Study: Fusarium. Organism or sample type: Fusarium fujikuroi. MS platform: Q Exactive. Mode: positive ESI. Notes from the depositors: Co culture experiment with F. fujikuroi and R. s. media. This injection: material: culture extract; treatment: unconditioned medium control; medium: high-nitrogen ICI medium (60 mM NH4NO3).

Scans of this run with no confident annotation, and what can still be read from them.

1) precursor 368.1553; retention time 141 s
73.0658 28 C4H9O+
79.0222 32
117.0551 100 C5H9O3+
129.0551 22 C6H9O3+
130.1595 24
143.0704 24
145.0499 32 C6H9O4+
210.0401 49
236.0554 41 C11H10NO5+
298.0562 23
Annotation: Best ion formula, uncertain: C14H26NO10+. This scan alone may not settle the call. (p = 0.69)

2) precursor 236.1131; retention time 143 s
73.0658 37 C4H9O+
79.0222 10
87.0449 100 C4H7O2+
99.0448 9 C5H7O2+
101.0240 16 C4H5O3+
101.0604 19 C5H9O2+
113.0601 13 C6H9O2+
117.0550 15 C5H9O3+
145.0498 12 C6H9O4+
201.0761 39 C9H13O5+
Annotation: Ion C9H18NO6+, likely [M+NH4]+ of C9H14O6; structure open. (p = 0.86)

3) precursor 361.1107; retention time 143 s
57.0346 13
99.0446 12 C5H7O2+
100.1128 32
105.0376 14
117.0551 62 C5H9O3+
145.0499 19 C6H9O4+
157.0477 17 C5H10NaO4+
227.0527 100 C8H12NaO6+
297.0952 26 C12H18NaO7+
359.1312 34
Annotation: Best ion formula, uncertain: C13H22NaO10+. (p = 0.56)

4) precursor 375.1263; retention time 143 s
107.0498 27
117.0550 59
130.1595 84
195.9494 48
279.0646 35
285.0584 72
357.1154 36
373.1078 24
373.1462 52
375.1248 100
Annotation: Small ions: 130.1595 C8H20N+, 117.0550 C5H9O3+, 107.0498 C7H7O+.

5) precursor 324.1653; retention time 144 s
73.0658 47 C4H9O+
81.0344 34 C5H5O+
101.0605 85 C5H9O2+
115.0394 36 C5H7O3+
117.0551 99 C5H9O3+
129.0551 44 C6H9O3+
145.0499 100 C6H9O4+
189.0761 36 C8H13O5+
264.1021 40
273.0970 35
Annotation: Ion C13H26NO8+, likely [M+NH4]+ of C13H22O8; structure open. (p = 0.89)

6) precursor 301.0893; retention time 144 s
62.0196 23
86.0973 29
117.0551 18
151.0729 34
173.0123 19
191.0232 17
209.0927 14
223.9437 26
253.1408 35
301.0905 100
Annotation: Small ions: 117.0551 C5H9O3+, 86.0973 C5H12N+. Possible markers: 86.0973 (leucine or isoleucine immonium).

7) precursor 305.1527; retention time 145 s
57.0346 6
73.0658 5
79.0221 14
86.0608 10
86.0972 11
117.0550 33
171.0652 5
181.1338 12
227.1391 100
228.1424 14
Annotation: Small ions: 117.0550 C5H9O3+, 86.0972 C5H12N+, 86.0608 C4H8NO+. Candidate ion formulas, none certain: C13H25N2O4S+ 0.47.

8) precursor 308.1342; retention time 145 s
103.0397 23 C4H7O3+
111.0446 19 C6H7O2+
117.0551 19 C5H9O3+
129.0552 100 C6H9O3+
145.0498 40 C6H9O4+
155.0703 17 C8H11O3+
171.0654 25 C8H11O4+
183.0656 25 C9H11O4+
227.1389 8
273.0968 13 C12H17O7+
Annotation: Ion C12H22NO8+, likely [M+NH4]+ of C12H18O8; structure open. (p = 0.76)

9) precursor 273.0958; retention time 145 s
73.0658 36 C4H9O+
111.0445 90 C6H7O2+
129.0551 77 C6H9O3+
139.0757 47 C8H11O2+
141.0913 70 C8H13O2+
151.0728 45
155.0703 100 C8H11O3+
171.0653 75 C8H11O4+
181.0862 58 C10H13O3+
273.0943 43 C12H17O7+ (precursor)
Annotation: Best ion formula, uncertain: C12H17O7+. Another ion of the same compound would help confirm this. (p = 0.80)

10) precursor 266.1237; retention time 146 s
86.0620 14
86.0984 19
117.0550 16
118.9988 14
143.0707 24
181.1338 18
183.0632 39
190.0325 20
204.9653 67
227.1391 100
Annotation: Losses from the precursor: C6H12O6 to 86.0620. Small ions: 117.0550 C5H9O3+.

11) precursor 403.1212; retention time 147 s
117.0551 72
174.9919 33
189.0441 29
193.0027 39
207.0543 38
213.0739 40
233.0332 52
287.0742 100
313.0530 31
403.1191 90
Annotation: Small ions: 117.0551 C5H9O3+.

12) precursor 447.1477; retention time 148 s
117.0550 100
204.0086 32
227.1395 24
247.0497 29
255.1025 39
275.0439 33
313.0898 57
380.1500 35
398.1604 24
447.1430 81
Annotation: Small ions: 117.0550 C5H9O3+.

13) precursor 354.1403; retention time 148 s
79.0222 15
86.0972 25
117.0551 42 C5H9O3+
132.1023 24
180.1386 49 C11H18NO+
187.0605 16 C8H11O5+
226.1440 100
233.9822 38
244.1367 21
290.1423 24
Annotation: Best ion formula, uncertain: C13H24NO10+. This scan alone may not settle the call. (p = 0.89)

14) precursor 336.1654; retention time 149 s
117.0551 35 C5H9O3+
129.0552 70 C6H9O3+
145.0499 23 C6H9O4+
145.0863 15 C7H13O3+
176.9696 22
187.0604 14 C8H11O5+
230.9806 19
231.0161 16
276.1444 100 C12H22NO6+
277.1479 16
Annotation: Best ion formula, uncertain: C14H26NO8+. (p = 0.72)

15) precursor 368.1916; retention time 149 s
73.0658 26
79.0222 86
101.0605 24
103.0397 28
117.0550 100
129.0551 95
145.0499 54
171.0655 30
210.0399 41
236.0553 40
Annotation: Small ions: 129.0551 C6H9O3+, 117.0550 C5H9O3+, 103.0397 C4H7O3+, 101.0605 C5H9O2+.

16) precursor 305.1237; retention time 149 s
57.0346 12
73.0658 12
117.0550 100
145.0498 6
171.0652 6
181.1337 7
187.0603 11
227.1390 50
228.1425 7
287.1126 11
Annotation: Small ions: 117.0550 C5H9O3+, 73.0658 C4H9O+.

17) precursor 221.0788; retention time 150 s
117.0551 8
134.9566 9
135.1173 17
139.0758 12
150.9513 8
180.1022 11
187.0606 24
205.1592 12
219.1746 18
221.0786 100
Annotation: Small ions: 117.0551 C5H9O3+.

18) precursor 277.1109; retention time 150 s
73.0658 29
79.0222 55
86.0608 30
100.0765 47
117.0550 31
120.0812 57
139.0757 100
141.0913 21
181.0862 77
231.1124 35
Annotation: Small ions: 141.0913 C8H13O2+, 120.0812 C8H10N+, 117.0550 C5H9O3+, 86.0608 C4H8NO+. Possible markers: 120.0812 (phenylalanine immonium).

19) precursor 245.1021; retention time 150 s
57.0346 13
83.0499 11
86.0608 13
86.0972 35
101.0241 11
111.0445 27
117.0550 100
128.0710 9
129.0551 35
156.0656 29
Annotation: Losses from the precursor: C6H10O5 to 83.0499. Small ions: 129.0551 C6H9O3+, 128.0710 C6H10NO2+, 117.0550 C5H9O3+, 111.0445 C6H7O2+, 101.0241 C4H5O3+, 86.0972 C5H12N+, 86.0608 C4H8NO+, 83.0499 C5H7O+. Possible markers: 86.0972 (leucine or isoleucine immonium).

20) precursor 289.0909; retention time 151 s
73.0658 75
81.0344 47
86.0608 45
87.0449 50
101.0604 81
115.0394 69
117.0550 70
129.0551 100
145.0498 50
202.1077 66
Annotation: The ion at 145.0498 would be the monomer if this is a proton-bound dimer. Small ions: 129.0551 C6H9O3+, 117.0550 C5H9O3+, 115.0394 C5H7O3+, 101.0604 C5H9O2+, 87.0449 C4H7O2+, 86.0608 C4H8NO+, 81.0344 C5H5O+, 73.0658 C4H9O+.

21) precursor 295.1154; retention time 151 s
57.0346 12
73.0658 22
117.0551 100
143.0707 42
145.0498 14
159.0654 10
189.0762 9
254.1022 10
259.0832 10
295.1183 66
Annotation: Small ions: 117.0551 C5H9O3+.

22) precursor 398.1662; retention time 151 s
57.0346 10 C3H5O+
73.0658 9 C4H9O+
79.0222 9
101.0605 9 C5H9O2+
117.0551 100 C5H9O3+
143.0704 9
145.0499 15 C6H9O4+
159.0655 15 C7H11O4+
196.9930 11 C4H5O9+
229.0710 13
Annotation: Best ion formula, uncertain: C15H28NO11+. This scan alone may not settle the call. (p = 0.72)

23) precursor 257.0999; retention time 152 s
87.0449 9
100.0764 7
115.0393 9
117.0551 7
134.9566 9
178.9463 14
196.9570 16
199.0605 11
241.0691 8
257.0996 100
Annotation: Small ions: 117.0551 C5H9O3+, 115.0393 C5H7O3+, 100.0764 C5H10NO+, 87.0449 C4H7O2+.

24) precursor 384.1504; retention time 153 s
101.0605 27 C5H9O2+
117.0551 100 C5H9O3+
143.0706 20
145.0499 21 C6H9O4+
152.0706 14 C8H10NO2+
159.0653 39 C7H11O4+
191.0554 54 C7H11O6+
303.1076 17 C13H19O8+
313.0538 16
365.1201 22
Annotation: Ion C14H26NO11+, likely [M+NH4]+ of C14H22O11; structure open. (p = 0.90)

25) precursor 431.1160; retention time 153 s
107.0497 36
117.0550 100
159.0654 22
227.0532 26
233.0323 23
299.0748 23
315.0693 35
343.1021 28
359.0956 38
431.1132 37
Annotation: Losses from the precursor: C5H8O4 to 299.0748. Small ions: 117.0550 C5H9O3+, 107.0497 C7H7O+.

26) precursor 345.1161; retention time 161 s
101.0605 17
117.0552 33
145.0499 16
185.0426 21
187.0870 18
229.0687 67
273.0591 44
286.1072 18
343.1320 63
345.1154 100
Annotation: Small ions: 117.0552 C5H9O3+, 101.0605 C5H9O2+.

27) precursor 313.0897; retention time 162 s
73.0658 13 C4H9O+
117.0550 14 C5H9O3+
139.0759 8 C8H11O2+
143.0706 40
163.0753 7 C10H11O2+
181.0861 13 C10H13O3+
185.0428 15 C6H10NaO5+
259.0811 8 C11H15O7+
268.0181 6
313.0900 100 C12H18NaO8+ (precursor)
Annotation: Ion C12H18NaO8+, likely [M+Na]+ of C12H18O8; structure open. Another ion of the same compound would help confirm this. (p = 0.75)

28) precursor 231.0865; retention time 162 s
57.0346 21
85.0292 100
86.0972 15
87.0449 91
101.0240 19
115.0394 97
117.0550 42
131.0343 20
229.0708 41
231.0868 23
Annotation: Losses from the precursor: C6H10O4 to 85.0292. Small ions: 117.0550 C5H9O3+, 115.0394 C5H7O3+, 101.0240 C4H5O3+, 87.0449 C4H7O2+, 85.0292 C4H5O2+.

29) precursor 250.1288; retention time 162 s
73.0658 48 C4H9O+
87.0449 15 C4H7O2+
101.0605 70 C5H9O2+
115.0394 26 C5H7O3+
117.0550 47 C5H9O3+
121.0288 24 C7H5O2+
143.0343 30
143.0707 17
173.0811 19 C8H13O4+
215.0918 100 C10H15O5+
Annotation: Ion C10H20NO6+, likely [M+NH4]+ of C10H16O6; structure open. (p = 0.78)

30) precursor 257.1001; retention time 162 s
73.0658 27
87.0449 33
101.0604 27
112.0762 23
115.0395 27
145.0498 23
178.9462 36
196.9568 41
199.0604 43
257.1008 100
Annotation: Small ions: 115.0395 C5H7O3+, 112.0762 C6H10NO+, 101.0604 C5H9O2+, 87.0449 C4H7O2+, 73.0658 C4H9O+.

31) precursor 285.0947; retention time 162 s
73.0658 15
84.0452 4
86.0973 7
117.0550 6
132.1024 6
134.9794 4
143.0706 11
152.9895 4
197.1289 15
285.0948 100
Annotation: Small ions: 132.1024 C6H14NO2+, 117.0550 C5H9O3+, 84.0452 C4H6NO+, 73.0658 C4H9O+. Possible markers: 84.0452 (glutamate or glutamine fragment).

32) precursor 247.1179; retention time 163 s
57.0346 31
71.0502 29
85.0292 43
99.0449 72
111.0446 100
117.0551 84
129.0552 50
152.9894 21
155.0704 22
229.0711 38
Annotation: Small ions: 129.0552 C6H9O3+, 117.0551 C5H9O3+, 111.0446 C6H7O2+, 99.0449 C5H7O2+, 85.0292 C4H5O2+.

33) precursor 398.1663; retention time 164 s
73.0658 10 C4H9O+
79.0221 9
101.0605 10 C5H9O2+
115.0758 10 C6H11O2+
117.0551 100 C5H9O3+
129.0552 10 C6H9O3+
143.0707 10
145.0499 14 C6H9O4+
159.0655 11 C7H11O4+
229.0710 16
Annotation: Best ion formula, uncertain: C15H28NO11+. This scan alone may not settle the call. (p = 0.71)

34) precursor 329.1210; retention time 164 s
73.0658 15 C4H9O+
101.0605 12 C5H9O2+
117.0551 20 C5H9O3+
121.0288 19 C7H5O2+
229.0688 14 C8H14NaO6+
241.0865 15
252.0844 15
257.0629 62 C9H14NaO7+
285.0754 13
329.1208 100 C13H22NaO8+ (precursor)
Annotation: Best ion formula, uncertain: C13H22NaO8+. (p = 0.53)
